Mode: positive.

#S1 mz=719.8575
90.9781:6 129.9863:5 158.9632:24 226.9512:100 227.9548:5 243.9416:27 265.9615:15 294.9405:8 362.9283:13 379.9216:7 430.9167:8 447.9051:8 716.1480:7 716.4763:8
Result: Likely salt cluster ion: C9H9NO21Na11+. Observed at 11.9 min.

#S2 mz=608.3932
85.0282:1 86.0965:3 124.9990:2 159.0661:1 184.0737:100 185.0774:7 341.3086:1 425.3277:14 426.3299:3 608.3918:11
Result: A weak lead: PC 22:1;O, C30H58NO9P, [M+H]+. Observed at 7.3 min.
Annotated peaks: 608.3918 = C30H59NO9P+ precursor; 425.3277 = C25H45O5+ (C5H14NO4P lost); 184.0737 = C5H15NO4P+

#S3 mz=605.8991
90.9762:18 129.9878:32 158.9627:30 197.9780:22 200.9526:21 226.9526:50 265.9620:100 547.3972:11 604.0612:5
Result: Reads as inorganic or metal-containing ion. Observed at 10.6 min.

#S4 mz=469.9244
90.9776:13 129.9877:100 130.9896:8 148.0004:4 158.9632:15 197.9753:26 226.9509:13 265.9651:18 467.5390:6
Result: Reads as inorganic or metal-containing ion. Observed at 11.4 min.

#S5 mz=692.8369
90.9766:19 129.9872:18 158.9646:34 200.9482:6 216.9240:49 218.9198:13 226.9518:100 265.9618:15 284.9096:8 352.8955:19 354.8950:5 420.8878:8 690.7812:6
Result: Reads as inorganic or metal-containing ion. Observed at 12.1 min.

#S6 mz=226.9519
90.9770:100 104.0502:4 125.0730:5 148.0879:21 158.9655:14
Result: Reads as inorganic or metal-containing ion. Observed at 12.2 min.

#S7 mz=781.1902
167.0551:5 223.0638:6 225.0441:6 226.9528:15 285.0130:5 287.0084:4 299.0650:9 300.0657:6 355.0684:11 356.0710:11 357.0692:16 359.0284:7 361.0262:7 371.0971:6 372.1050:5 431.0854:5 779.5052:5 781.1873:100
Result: Reads as siloxane background ion. Observed at 10.0 min.

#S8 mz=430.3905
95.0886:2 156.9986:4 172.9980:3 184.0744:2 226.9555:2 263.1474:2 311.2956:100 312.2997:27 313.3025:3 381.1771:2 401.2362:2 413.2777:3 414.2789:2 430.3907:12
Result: Candidate ion formulas, none certain: C25H52NO4+ (31% of fragment height). Observed at 7.4 min.

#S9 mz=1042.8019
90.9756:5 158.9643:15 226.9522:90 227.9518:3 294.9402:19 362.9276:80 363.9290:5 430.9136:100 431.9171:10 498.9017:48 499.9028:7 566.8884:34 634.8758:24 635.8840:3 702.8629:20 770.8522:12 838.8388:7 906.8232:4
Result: Likely salt cluster ion: C15H13O28F3Na15+. Observed at 12.2 min.

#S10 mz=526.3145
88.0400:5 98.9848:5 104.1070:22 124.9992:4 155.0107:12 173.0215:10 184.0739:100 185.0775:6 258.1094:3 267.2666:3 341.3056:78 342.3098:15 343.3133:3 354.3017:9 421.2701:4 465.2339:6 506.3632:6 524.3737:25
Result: A weak lead: LPS 18:0, C24H48NO9P, [M+H]+. Observed at 7.0 min.
Annotated peaks: 354.3017 = C21H40NO3+ (C3H9O6P lost); 341.3056 = C21H41O3+ (C3H8NO6P lost); 184.0739 = C5H15NO4P+; 173.0215 = C3H10O6P+; 155.0107 = C3H8O5P+; 124.9992 = C2H6O4P+; 104.1070 = C5H14NO+; 98.9848 = H4O4P+; 88.0400 = C3H6NO2+

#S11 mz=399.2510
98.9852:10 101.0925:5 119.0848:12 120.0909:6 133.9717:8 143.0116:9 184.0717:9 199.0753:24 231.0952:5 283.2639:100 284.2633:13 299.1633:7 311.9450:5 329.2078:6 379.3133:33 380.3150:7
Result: Tentative composition C18H40O7P+. Some main peaks are unassigned, so the spectrum may be mixed. Observed at 6.7 min.

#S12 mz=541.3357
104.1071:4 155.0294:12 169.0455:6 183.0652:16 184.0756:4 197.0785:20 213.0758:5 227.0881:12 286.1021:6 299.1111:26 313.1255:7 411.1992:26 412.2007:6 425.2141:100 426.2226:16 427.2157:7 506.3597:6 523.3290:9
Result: Unknown. Observed at 7.4 min.

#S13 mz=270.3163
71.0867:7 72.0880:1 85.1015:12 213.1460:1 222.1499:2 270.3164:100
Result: The ion is C18H40N+. Observed at 7.2 min.

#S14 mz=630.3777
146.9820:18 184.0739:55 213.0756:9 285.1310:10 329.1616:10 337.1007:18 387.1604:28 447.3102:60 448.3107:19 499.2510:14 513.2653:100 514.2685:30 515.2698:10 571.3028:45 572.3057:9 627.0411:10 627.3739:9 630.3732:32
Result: Tentative composition C32H57NO9P+. Observed at 7.4 min.

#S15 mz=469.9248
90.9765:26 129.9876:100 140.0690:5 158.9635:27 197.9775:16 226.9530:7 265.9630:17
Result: Reads as inorganic or metal-containing ion. Observed at 10.9 min.

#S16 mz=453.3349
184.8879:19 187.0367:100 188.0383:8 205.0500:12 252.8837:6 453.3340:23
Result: Candidate ion formulas, none certain: C23H50O6P+ (71% of fragment height). Observed at 10.2 min.

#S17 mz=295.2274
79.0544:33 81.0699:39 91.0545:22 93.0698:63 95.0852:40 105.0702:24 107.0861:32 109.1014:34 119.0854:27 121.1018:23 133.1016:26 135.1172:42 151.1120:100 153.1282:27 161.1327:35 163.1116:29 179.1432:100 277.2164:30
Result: C18H31O3+; most likely C18H30O3 as [M+H]+. No structure assigned. Observed at 6.6 min.
Annotated peaks: 277.2164 = C18H29O2+ (H2O lost); 179.1432 = C12H19O+ (C6H12O2 lost); 163.1116 = C11H15O+ (C7H16O2 lost); 161.1327 = C12H17+ (C6H14O3 lost); 153.1282 = C10H17O+ (C8H14O2 lost); 151.1120 = C10H15O+ (C8H16O2 lost); 135.1172 = C10H15+ (C8H16O3 lost); 133.1016 = C10H13+ (C8H18O3 lost); 121.1018 = C9H13+ (C9H18O3 lost); 119.0854 = C9H11+ (C9H20O3 lost); 109.1014 = C8H13+ (C10H18O3 lost); 107.0861 = C8H11+ (C10H20O3 lost); 105.0702 = C8H9+ (C10H22O3 lost); 95.0852 = C7H11+; 93.0698 = C7H9+; 91.0545 = C7H7+; 81.0699 = C6H9+; 79.0544 = C6H7+

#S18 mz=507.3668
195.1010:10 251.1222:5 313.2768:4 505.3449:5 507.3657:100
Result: Tentative composition C28H52NaO6+. Observed at 9.0 min.

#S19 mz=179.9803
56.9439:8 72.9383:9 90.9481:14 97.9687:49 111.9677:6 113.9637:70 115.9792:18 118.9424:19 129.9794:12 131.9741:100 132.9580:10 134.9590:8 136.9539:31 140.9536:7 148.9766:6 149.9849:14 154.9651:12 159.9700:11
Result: Reads as inorganic or metal-containing ion. Observed at 12.3 min.

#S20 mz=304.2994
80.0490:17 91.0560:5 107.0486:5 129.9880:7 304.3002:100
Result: Tentative composition C21H38N+. Observed at 11.8 min.
Candidates for C21H38N [M]+, with the chance of each: Cetylpyridinium, CCCCCCCCCCCCCCCC[n+]1ccccc1: 0.30; none of these: 0.70
Annotated peaks: 304.3002 = C21H38N+ precursor; 80.0490 = C5H6N+

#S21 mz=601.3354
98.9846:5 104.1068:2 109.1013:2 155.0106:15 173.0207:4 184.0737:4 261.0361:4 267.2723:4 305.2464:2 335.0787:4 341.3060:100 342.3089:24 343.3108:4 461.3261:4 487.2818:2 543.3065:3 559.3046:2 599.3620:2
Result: Likely the lipid LPI 18:0 (C27H53O12P, [M+H]+). Observed at 7.0 min.
Annotated peaks: 341.3060 = C21H41O3+; 173.0207 = C3H10O6P+; 155.0106 = C3H8O5P+; 98.9846 = H4O4P+

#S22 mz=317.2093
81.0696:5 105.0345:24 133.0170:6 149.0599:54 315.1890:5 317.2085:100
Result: C18H30NaO3+; most likely C18H30O3 as [M+Na]+. No structure assigned. Another ion of the same compound would help confirm this. Observed at 6.6 min.
Annotated peaks: 317.2085 = C18H30NaO3+ precursor; 149.0599 = C9H9O2+ (C9H21NaO lost); 105.0345 = C7H5O+; 81.0696 = C6H9+

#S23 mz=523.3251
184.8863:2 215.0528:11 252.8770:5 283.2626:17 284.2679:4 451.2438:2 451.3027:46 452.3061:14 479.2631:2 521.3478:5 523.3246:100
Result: Tentative composition C27H48NaO8+. Observed at 8.8 min.
Candidates for C27H48O8 [M+Na]+, with the chance of each: CC(C)CCCCCCCCCCCCCCC(=O)OC(C)C(=O)OC(C)C(=O)OC(C)C(=O)O: 0.16; none of these: 0.84
Annotated peaks: 523.3246 = C27H48NaO8+ precursor; 451.3027 = C24H44NaO6+ (C3H4O2 lost); 215.0528 = C7H12NaO6+

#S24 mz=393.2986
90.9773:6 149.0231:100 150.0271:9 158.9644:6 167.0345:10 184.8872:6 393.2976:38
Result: C22H42NaO4+; most likely C22H42O4 as [M+Na]+. No structure assigned. Observed at 9.2 min.

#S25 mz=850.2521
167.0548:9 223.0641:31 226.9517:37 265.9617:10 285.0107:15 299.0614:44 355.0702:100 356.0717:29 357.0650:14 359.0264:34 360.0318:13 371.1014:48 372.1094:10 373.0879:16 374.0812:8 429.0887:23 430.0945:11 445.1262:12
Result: Reads as siloxane background ion. Observed at 10.5 min.

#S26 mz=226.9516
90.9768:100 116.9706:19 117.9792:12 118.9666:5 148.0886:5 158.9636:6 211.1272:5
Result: Reads as inorganic or metal-containing ion. Observed at 11.1 min.

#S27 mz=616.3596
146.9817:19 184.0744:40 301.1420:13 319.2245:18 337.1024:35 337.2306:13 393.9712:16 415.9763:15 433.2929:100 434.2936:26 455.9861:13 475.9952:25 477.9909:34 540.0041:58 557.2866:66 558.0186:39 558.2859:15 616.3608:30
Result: A weak lead: PC 21:1;O, C29H56NO9P, [M+Na]+. Observed at 6.8 min.
Annotated peaks: 616.3608 = C29H56NNaO9P+ precursor; 557.2866 = C26H47NaO9P+ (C3H9N lost); 433.2929 = C24H42NaO5+ (C5H14NO4P lost); 319.2245 = C18H32NaO3+; 146.9817 = C2H5NaO4P+

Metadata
The study covers: Mus musculus, Trypanosoma cruzi
Mass spectrometer: impact
Method: LC-MS C18 positive ESI, maXis Impact
Keywords: Chagas, fecal, Trypanosoma cruzi
MassIVE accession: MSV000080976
